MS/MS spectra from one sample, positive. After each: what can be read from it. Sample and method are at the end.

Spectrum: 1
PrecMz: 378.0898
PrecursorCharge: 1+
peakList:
  70.0657: 3
  84.0814: 3
  86.0968: 2
  104.1072: 2
  127.0326: 89  # C5H7N2S+
  139.0321: 2
  145.0607: 4
  154.0434: 3
  168.0769: 16  # C7H10N3O2+
  170.0923: 4
  177.0332: 1
  184.0731: 6
  200.0489: 20  # C7H10N3O2S+
  201.0546: 2
  202.0645: 27  # C7H12N3O2S+
  211.0924: 2
  234.0366: 100  # C7H12N3O2S2+
  235.0389: 4
  255.0816: 1
  263.9973: 6
  264.0393: 5
  265.9944: 2
  267.0312: 2
  269.0289: 11  # C10H11N3O2S2+•
  270.0303: 2
  270.8766: 5
  282.0083: 2
  321.0686: 2
  378.0898: 20  # C12H20N5O5S2+ (precursor)
ID: Likely formula C12H19N5O5S2 ([M+H]+, ion C12H20N5O5S2+). Eluted at 1.5 min.
Possible structures for C12H19N5O5S2 [M+H]+ (probability): Cn1cnc(SSCC(N)C(=O)NCC(=O)O)c1CC(N)C(=O)O (in silico) 16%; not listed 84%

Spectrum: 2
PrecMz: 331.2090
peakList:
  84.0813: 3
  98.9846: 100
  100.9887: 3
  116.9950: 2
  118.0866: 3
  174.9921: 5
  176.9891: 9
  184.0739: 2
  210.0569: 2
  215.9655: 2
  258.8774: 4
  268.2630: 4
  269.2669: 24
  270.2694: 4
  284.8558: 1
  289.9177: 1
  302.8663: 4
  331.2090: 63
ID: Tentatively PPG (5), CC(O)COC(C)COC(C)COC(C)COC(C)CO or a related isomer (C15H32O6, [M+Na]+). This ion alone may not settle the call. Eluted at 1.5 min.

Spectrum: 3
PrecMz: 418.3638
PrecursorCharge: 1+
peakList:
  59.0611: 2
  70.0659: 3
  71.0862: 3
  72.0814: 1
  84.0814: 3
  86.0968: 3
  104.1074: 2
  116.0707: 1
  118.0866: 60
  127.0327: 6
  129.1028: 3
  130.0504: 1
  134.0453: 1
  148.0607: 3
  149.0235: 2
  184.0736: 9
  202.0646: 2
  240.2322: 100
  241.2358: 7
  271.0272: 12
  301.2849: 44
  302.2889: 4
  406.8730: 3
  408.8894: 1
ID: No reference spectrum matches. Candidate ion formulas, none certain: C22H48N3O4+ (74% of fragment height). Fragments with one fitting formula: 118.0866 C5H12NO2+. Eluted at 1.5 min.

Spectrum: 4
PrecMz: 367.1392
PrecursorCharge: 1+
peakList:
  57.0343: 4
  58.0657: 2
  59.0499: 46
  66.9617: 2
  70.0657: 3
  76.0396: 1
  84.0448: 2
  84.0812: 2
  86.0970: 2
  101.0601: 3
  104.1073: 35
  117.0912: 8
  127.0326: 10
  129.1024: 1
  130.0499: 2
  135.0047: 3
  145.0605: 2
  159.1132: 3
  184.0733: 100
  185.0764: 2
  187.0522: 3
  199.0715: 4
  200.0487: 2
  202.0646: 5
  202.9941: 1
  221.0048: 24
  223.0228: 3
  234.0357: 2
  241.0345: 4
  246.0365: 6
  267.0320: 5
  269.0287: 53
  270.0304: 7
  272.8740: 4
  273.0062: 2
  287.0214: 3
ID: The ion at 184.0733 would be the monomer if this is a proton-bound dimer. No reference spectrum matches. Formula: undetermined. Fragments with one fitting formula: 117.0912 C6H13O2+, 104.1073 C5H14NO+. Possible markers: 104.1073 (choline). Eluted at 1.5 min.

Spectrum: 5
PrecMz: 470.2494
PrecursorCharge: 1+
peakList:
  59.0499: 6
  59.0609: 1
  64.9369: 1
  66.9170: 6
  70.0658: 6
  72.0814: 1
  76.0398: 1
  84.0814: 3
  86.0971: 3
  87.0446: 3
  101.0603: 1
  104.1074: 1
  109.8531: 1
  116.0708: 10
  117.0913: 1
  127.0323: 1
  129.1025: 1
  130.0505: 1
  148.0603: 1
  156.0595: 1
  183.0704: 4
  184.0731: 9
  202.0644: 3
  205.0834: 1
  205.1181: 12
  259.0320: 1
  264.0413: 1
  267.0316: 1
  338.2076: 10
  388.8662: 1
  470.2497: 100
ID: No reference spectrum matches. Candidate ion formulas, none certain: C22H36N3O8+ (75% of fragment height). Neutral losses: C5H8O4 to 338.2076. Fragments with one fitting formula: 130.0505 C5H8NO3+, 129.1025 C6H13N2O+, 117.0913 C6H13O2+, 116.0708 C5H10NO2+, 104.1074 C5H14NO+, 101.0603 C5H9O2+, 87.0446 C4H7O2+, 86.0971 C5H12N+, 84.0814 C5H10N+, 76.0398 C2H6NO2+, 72.0814 C4H10N+, 70.0658 C4H8N+, 59.0609 C2H7N2+, 59.0499 C3H7O+. Possible markers: 84.0814 (lysine or pipecolate immonium), 70.0658 (proline immonium). Eluted at 1.5 min.

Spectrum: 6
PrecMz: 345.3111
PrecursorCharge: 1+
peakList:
  59.0611: 5  # C2H7N2+
  67.0282: 5
  67.0322: 2
  70.0657: 6  # C4H8N+
  72.0813: 2
  74.0605: 2
  84.0449: 2
  84.0812: 6  # C5H10N+
  86.0971: 4  # C5H12N+
  102.0550: 2
  104.1071: 2
  116.0709: 5  # C5H10NO2+
  122.0716: 10
  126.0549: 2
  127.0330: 8
  129.1023: 4  # C6H13N2O+
  184.0737: 7
  202.0641: 2
  209.0075: 2
  210.0563: 6
  211.9705: 2
  229.9814: 6
  237.9863: 2
  255.1578: 4
  265.0000: 3
  265.9965: 14
  266.2480: 7  # C17H32NO+
  273.1661: 2
  283.2458: 7
  284.0045: 3
  284.2583: 100  # C17H34NO2+
  285.2618: 7
  287.1458: 4
  300.0228: 2
  331.8488: 2
  345.3094: 5  # C19H41N2O3+ (precursor)
ID: Ion formula probably C19H41N2O3+. A better scan would help confirm this. Eluted at 1.5 min.

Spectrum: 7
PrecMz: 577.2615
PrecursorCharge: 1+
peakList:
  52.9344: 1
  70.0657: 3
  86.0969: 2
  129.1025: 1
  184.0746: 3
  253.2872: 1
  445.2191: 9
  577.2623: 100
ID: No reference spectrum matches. Candidate ion formulas, none certain: C26H37N6O9+ (79% of fragment height). Fragments with one fitting formula: 129.1025 C6H13N2O+, 86.0969 C5H12N+, 70.0657 C4H8N+. Possible markers: 70.0657 (proline immonium). Eluted at 1.5 min.

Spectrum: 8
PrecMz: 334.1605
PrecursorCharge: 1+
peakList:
  67.0875: 2
  70.0658: 19  # C4H8N+
  84.0449: 8  # C4H6NO+
  84.0812: 4
  90.0554: 4  # C3H8NO2+
  97.0288: 2
  98.9846: 6
  102.0552: 2
  116.0708: 100  # C5H10NO2+
  117.0743: 2
  123.0555: 5  # C6H7N2O+
  128.0705: 2
  130.0500: 11  # C5H8NO3+
  146.0600: 4  # C9H8NO+
  159.0917: 7  # C10H11N2+
  159.1131: 2
  160.0968: 3
  173.0210: 2
  184.0737: 2
  188.0706: 98  # C11H10NO2+
  189.0741: 5
  202.0645: 8
  205.0974: 11  # C11H13N2O2+
  205.1182: 38  # C8H17N2O4+
  225.1021: 5
  227.1026: 12  # C10H15N2O4+
  228.0854: 3
  271.1295: 2
  274.1935: 2
  277.1147: 3
  289.1295: 6
  301.9509: 5
  316.1508: 5  # C13H22N3O6+
  317.1116: 2
  319.9611: 3
  334.1611: 2  # C13H24N3O7+ (precursor)
ID: Ion formula probably C13H24N3O7+. Eluted at 1.5 min.

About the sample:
Species: Bathymodiolus childressi
Instrument: Q Exactive
Preparation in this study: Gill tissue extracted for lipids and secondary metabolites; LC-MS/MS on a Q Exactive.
Material: gill tissue
Data set: Bathymodiolus comp
Tags: metabolomics
